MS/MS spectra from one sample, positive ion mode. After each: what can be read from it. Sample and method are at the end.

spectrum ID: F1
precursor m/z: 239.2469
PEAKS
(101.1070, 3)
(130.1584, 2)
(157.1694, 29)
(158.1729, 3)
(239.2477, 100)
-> Likely formula C15H30N2 ([M+H]+, ion C15H31N2+). Confidence 0.87. Retention time: 7.8 min.
Ranked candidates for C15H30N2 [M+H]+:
18% CCCCN(C=NC1CCCCC1)CCCC (in silico)
82% other

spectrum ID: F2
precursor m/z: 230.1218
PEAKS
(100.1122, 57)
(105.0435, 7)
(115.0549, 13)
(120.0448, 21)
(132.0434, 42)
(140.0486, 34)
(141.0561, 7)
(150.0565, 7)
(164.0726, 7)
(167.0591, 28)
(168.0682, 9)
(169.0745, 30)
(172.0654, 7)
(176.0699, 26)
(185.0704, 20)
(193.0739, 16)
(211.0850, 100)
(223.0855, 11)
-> Small ions: 100.1122 C6H14N+. Retention time: 7.9 min.

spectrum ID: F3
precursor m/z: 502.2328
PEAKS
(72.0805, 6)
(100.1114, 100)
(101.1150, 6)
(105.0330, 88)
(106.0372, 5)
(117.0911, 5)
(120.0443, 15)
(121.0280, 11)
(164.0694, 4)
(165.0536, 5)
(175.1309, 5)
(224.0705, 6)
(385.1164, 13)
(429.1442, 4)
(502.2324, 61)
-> Small ions: 100.1114 C6H14N+, 72.0805 C4H10N+. Retention time: 7.9 min.

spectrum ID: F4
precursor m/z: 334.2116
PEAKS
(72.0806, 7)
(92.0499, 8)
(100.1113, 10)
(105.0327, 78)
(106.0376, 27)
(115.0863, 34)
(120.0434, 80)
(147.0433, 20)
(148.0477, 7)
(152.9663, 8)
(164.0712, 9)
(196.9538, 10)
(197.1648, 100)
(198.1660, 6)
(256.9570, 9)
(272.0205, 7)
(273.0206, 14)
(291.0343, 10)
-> Ranked ion formulas (unconfirmed): C18H28N3O3+ (score 0.21, explains 65%). Small ions: 115.0863 C5H11N2O+, 100.1113 C6H14N+, 92.0499 C6H6N+, 72.0806 C4H10N+. Retention time: 7.9 min.

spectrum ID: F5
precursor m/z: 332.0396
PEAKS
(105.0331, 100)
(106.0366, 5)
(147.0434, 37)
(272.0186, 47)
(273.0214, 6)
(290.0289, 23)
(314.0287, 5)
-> Mass differences fit C2H2O to 290.0289, C2H4O2 to 272.0186. Retention time: 7.9 min.

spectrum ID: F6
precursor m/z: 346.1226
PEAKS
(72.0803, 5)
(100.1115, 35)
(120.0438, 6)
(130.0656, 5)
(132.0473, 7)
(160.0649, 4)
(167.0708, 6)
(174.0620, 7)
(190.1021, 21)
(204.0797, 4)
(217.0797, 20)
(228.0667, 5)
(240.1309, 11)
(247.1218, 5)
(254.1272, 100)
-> Mass differences fit C5H7NO3 to 217.0797. Small ions: 100.1115 C6H14N+, 72.0803 C4H10N+. Retention time: 7.9 min.

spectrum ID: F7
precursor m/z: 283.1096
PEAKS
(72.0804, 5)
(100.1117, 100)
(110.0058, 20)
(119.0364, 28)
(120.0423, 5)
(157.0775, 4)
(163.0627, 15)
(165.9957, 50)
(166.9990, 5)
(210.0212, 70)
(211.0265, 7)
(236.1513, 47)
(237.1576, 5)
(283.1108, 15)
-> Ion formula probably C13H19N2O3S+. Confidence 0.51. Retention time: 7.9 min.

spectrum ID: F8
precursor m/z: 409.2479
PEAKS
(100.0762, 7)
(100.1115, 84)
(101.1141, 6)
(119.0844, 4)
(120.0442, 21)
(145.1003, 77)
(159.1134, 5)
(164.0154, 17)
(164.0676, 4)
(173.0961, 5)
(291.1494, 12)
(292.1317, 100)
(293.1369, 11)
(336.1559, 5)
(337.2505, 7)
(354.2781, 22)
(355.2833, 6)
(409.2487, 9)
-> Ion formula probably C25H33N2O3+. Confidence 0.71. Retention time: 7.9 min.

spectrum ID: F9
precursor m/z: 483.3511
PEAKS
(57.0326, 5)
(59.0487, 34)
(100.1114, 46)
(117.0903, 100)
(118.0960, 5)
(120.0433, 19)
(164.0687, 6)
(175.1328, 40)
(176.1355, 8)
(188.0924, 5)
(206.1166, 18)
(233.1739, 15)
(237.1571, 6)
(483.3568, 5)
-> [M+H]+ of C24H50O9, probably PPG (8), CC(O)COC(C)COC(C)COC(C)COC(C)COC(C)COC(C)COC(C)CO. Confidence 0.77. Retention time: 7.9 min.
Ranked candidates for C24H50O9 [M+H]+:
77% PPG (8), CC(O)COC(C)COC(C)COC(C)COC(C)COC(C)COC(C)COC(C)CO
11% CC(O)COC(C)COC(C)COC(C)COCC(C)OCC(C)OCC(C)OCC(C)O
4% CC(O)COCC(C)OC(C)(C)OC(C)COCC(C)OC(C)(C)OC(C)COCC(C)O
8% other

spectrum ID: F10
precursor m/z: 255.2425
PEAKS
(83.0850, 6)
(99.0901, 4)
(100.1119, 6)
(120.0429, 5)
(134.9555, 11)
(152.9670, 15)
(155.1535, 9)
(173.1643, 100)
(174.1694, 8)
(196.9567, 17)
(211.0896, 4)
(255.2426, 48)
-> Ranked ion formulas (unconfirmed): C15H31N2O+ (score 0.42, explains 55%). Small ions: 155.1535 C9H19N2+, 100.1119 C6H14N+, 83.0850 C6H11+. Retention time: 8.0 min.

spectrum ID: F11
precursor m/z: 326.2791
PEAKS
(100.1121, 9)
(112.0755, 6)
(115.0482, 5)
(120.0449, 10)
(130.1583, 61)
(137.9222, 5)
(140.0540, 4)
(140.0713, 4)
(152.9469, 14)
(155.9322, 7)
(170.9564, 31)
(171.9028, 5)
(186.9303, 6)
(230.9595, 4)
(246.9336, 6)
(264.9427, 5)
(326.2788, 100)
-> Small ions: 130.1583 C8H20N+, 100.1121 C6H14N+. Retention time: 8.0 min.

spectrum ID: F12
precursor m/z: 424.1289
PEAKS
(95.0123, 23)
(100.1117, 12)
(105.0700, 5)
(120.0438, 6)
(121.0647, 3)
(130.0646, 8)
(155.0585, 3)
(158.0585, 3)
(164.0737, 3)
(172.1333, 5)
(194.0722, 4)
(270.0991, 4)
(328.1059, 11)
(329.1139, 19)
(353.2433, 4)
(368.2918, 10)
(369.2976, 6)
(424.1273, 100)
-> Ranked ion formulas (unconfirmed): C23H23NO5P+ (score 0.34, explains 81%). Small ions: 172.1333 C9H18NO2+, 130.0646 C9H8N+, 105.0700 C8H9+, 100.1117 C6H14N+, 95.0123 C5H3O2+. Possible markers: 130.0646 (indole methylene). Retention time: 8.0 min.

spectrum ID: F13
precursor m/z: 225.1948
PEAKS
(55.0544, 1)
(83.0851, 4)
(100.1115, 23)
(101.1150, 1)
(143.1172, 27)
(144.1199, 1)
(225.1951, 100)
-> Tentatively Dicyclohexylurea, O=C(NC1CCCCC1)NC1CCCCC1 (C13H24N2O, [M+H]+). Class: Organic carbonic acids and derivatives. Confidence 0.53. Retention time: 8.0 min.
Ranked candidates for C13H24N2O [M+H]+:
53% Dicyclohexylurea, O=C(NC1CCCCC1)NC1CCCCC1
47% other

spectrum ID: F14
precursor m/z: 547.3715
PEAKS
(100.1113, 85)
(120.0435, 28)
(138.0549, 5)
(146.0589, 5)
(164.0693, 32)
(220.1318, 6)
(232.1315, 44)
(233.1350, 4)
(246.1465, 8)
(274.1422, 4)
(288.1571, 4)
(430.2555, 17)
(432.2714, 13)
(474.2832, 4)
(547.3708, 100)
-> Ion formula probably C31H51N2O6+. Confidence 0.84. Retention time: 8.1 min.

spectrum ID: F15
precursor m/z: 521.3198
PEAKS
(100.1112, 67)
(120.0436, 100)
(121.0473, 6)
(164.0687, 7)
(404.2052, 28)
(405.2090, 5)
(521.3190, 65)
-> Ranked ion formulas (unconfirmed): C28H45N2O7+ (score 0.27, explains 85%). Small ions: 100.1112 C6H14N+. Retention time: 8.1 min.

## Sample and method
MS platform: ESI-qQTOF Impact II
Medium: A1 medium
Run type: medium control
Project: Streptomyces sp. BRA-346 ChemicalElicitation
